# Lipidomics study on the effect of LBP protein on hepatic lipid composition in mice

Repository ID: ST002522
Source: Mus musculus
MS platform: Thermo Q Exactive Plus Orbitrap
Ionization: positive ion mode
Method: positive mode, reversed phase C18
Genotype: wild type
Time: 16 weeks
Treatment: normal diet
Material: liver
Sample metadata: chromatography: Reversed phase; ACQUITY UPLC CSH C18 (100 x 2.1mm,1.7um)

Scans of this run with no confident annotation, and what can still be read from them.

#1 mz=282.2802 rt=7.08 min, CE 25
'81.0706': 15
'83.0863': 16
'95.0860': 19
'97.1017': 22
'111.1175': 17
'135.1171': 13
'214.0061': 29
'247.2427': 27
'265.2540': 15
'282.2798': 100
Composition C18H36NO+; not identified further. Class: Fatty Acyls.
Peak assignments: m/z 81.0706 C6H9+ | m/z 83.0863 C6H11+ | m/z 95.0860 C7H11+ | m/z 97.1017 C7H13+ | m/z 111.1175 C8H15+ | m/z 135.1171 C10H15+ | m/z 265.2540 C18H33O+ (NH3 lost) | m/z 282.2798 precursor

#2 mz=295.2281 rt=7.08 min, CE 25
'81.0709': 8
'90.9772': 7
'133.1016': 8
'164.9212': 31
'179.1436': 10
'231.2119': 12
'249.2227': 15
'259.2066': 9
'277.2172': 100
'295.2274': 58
Precursor loses CH2O2 to 249.2227, CH2O2 + H2O to 231.2119. Fragments with one fitting formula: 133.1016 C10H13+, 81.0709 C6H9+.

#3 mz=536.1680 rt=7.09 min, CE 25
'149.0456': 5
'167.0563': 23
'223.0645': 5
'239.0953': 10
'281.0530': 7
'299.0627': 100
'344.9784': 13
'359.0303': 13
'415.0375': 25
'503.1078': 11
Reads as siloxane background ion.

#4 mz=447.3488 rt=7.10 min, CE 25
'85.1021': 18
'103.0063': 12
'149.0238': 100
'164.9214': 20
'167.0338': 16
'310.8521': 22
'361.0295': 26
Tentatively CC(C)C(C)OC(=O)CC(C)C1CCC2C3C(O)CC4CC(=O)CCC4(C)C3CCC12C or a related isomer (C28H46O4, [M+H]+). Class: Benzene and substituted derivatives.
Peak assignments: m/z 85.1021 C6H13+ | m/z 149.0238 C8H5O3+

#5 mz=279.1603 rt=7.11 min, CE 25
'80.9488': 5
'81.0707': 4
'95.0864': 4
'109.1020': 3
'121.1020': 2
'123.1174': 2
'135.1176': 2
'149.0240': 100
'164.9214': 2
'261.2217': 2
C16H23O4+; most likely C16H22O4 as [M+H]+. No structure assigned. Class: Benzene and substituted derivatives.
Peak assignments: m/z 149.0240 C8H5O3+
Ranked candidates for C16H22O4 [M+H]+: 30% Dibutyl phthalate, CCCCOC(=O)c1ccccc1C(=O)OCCCC | 7% Diisobutyl phthalate, CC(C)COC(=O)c1ccccc1C(=O)OCC(C)C | 5% MEHP, CCCCC(CC)COC(=O)c1ccccc1C(=O)O | 58% not listed

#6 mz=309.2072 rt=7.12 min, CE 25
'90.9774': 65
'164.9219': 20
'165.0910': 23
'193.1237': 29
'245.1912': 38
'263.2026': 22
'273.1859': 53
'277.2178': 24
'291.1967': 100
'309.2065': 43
Composition C18H29O4+; not identified further.

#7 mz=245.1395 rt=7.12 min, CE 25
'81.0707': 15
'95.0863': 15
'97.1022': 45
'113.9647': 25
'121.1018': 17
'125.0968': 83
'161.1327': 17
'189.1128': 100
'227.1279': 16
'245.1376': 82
Fragments with one fitting formula: 125.0968 C8H13O+, 121.1018 C9H13+, 97.1022 C7H13+, 95.0863 C7H11+, 81.0707 C6H9+. The spectrum may be mixed.

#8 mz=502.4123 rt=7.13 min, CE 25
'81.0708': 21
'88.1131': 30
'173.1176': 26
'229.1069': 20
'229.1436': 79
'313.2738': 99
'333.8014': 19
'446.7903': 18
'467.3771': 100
Precursor loses H2O + NH3 to 467.3771. Fragments with one fitting formula: 88.1131 C5H14N+, 81.0708 C6H9+.
